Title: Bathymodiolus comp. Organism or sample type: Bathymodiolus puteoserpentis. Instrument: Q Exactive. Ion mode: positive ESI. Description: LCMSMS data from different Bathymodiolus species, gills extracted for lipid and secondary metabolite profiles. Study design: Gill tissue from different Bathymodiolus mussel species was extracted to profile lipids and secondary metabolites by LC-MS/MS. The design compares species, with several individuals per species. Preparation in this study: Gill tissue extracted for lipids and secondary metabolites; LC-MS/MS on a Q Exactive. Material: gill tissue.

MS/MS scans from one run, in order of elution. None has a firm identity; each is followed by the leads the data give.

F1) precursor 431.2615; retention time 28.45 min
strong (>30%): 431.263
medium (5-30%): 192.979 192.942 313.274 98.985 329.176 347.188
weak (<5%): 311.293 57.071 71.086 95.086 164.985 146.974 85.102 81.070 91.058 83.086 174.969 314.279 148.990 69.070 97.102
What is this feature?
The ion is C20H40NaO8+. This ion alone may not settle the call.

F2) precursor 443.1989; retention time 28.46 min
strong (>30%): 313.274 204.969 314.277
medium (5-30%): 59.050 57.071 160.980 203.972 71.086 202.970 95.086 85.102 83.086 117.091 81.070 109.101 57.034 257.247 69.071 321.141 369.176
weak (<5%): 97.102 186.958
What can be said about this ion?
Small ions: 117.091 C6H13O2+, 109.101 C8H13+, 95.086 C7H11+, 85.102 C6H13+, 83.086 C6H11+, 81.070 C6H9+, 71.086 C5H11+, 69.071 C5H9+, 59.050 C3H7O+, 57.071 C4H9+, 57.034 C3H5O+.

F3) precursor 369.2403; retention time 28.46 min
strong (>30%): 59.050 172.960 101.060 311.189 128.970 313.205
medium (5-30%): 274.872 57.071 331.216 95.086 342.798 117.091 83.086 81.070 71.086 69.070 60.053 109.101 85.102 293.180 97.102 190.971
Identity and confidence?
Small ions: 117.091 C6H13O2+, 109.101 C8H13+, 101.060 C5H9O2+, 97.102 C7H13+, 95.086 C7H11+, 85.102 C6H13+, 83.086 C6H11+, 81.070 C6H9+, 71.086 C5H11+, 69.070 C5H9+, 57.071 C4H9+.

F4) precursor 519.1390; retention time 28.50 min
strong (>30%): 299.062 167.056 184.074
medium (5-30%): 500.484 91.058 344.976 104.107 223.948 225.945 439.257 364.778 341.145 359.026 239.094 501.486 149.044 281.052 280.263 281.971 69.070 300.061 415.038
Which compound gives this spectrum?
Small ions: 104.107 C5H14NO+, 69.070 C5H9+. Possible markers: 104.107 (choline).

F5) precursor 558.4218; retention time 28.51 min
strong (>30%): 59.050 [C3H7O+] 117.091 [C6H13O2+]
medium (5-30%): 104.107 184.073 146.982 57.034 [C3H5O+]
weak (<5%): 89.060 [C4H9O2+] 175.133 353.305
Identity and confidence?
[M+NH4]+ of C27H56O10; best candidate, uncertain: PPG (9), CC(O)COC(C)COC(C)COC(C)COC(C)COC(C)COC(C)COC(C)COC(C)CO. Class: Organooxygen compounds. Confidence 0.57.
Possible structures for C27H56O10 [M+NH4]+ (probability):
0.57 PPG (9), CC(O)COC(C)COC(C)COC(C)COC(C)COC(C)COC(C)COC(C)COC(C)CO
0.43 other

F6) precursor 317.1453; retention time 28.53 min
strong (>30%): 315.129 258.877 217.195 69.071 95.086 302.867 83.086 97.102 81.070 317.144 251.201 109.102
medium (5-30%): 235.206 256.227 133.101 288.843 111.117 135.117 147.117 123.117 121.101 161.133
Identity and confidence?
Small ions: 147.117 C11H15+, 123.117 C9H15+, 111.117 C8H15+, 109.102 C8H13+, 97.102 C7H13+, 95.086 C7H11+, 83.086 C6H11+, 81.070 C6H9+, 69.071 C5H9+.

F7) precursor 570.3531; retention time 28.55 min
strong (>30%): 511.279 [C25H45NaO7P+ (loss of C3H9N)] 104.107 [C5H14NO+] 146.982 [C2H5NaO4P+]
medium (5-30%): 86.097 [C5H12N+] 365.305 512.283 317.145
weak (<5%): 387.287
What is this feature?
A weak lead: LPC 20:2, C28H54NO7P, [M+Na]+. Confidence 0.54.

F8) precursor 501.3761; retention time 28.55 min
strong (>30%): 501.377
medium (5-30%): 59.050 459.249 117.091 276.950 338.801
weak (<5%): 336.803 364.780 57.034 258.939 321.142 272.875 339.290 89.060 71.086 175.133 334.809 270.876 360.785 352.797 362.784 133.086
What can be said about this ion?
Ion formula probably C26H54NaO7+. This ion alone may not settle the call.

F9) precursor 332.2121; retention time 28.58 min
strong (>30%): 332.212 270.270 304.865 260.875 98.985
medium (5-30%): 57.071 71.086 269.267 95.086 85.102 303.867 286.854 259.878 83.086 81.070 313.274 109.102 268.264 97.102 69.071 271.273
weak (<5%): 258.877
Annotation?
Small ions: 109.102 C8H13+, 97.102 C7H13+, 95.086 C7H11+, 85.102 C6H13+, 83.086 C6H11+, 81.070 C6H9+, 71.086 C5H11+, 69.071 C5H9+, 57.071 C4H9+.

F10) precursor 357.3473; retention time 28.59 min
strong (>30%): 296.295 [C19H38NO+ (loss of C2H7NO)]
medium (5-30%): 104.107 [C5H14NO+] 297.298 296.225 95.086 [C7H11+] 69.071 [C5H9+] 57.071 [C4H9+] 81.070 [C6H9+] 91.058
weak (<5%): 83.086 [C6H11+] 97.101 [C7H13+] 357.348 [C21H45N2O2+ (precursor)] 60.045 71.086 257.099 109.101 121.101 287.007
What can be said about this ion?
Ion formula probably C21H45N2O2+. Confidence 0.65.
Possible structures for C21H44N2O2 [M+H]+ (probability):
0.25 3-(hexadecanoylamino)-N,N-dimethylpropan-1-amine oxide, CCCCCCCCCCCCCCCC(=O)NCCC[N+](C)(C)[O-]
0.75 other

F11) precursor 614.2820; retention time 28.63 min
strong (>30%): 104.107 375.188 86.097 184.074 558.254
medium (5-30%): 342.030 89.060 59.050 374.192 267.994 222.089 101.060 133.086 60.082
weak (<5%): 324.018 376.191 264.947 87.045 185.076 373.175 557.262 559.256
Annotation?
Small ions: 104.107 C5H14NO+, 101.060 C5H9O2+, 89.060 C4H9O2+, 86.097 C5H12N+, 60.082 C3H10N+. Possible markers: 104.107 (choline), 89.060 (polyethylene glycol unit).

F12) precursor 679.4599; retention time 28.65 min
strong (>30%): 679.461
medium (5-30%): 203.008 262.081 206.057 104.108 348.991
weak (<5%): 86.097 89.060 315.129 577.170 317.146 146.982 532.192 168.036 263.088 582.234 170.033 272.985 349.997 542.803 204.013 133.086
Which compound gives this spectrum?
Small ions: 104.108 C5H14NO+, 89.060 C4H9O2+, 86.097 C5H12N+. Possible markers: 104.108 (choline).

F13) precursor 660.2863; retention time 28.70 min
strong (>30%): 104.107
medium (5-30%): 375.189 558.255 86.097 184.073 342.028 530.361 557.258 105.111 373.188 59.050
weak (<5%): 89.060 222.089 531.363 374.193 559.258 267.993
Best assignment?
Small ions: 104.107 C5H14NO+, 86.097 C5H12N+, 59.050 C3H7O+. Possible markers: 104.107 (choline).

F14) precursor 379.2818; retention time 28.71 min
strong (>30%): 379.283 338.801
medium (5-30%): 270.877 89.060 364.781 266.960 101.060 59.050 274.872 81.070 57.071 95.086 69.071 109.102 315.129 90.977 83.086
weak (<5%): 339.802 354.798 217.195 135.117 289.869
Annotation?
Likely formula C21H40O4 ([M+Na]+, ion C21H40NaO4+).

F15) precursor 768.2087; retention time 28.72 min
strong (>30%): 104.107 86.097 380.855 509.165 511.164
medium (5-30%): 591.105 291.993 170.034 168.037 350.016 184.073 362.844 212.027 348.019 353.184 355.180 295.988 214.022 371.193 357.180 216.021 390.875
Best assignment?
Small ions: 104.107 C5H14NO+, 86.097 C5H12N+. Possible markers: 104.107 (choline).
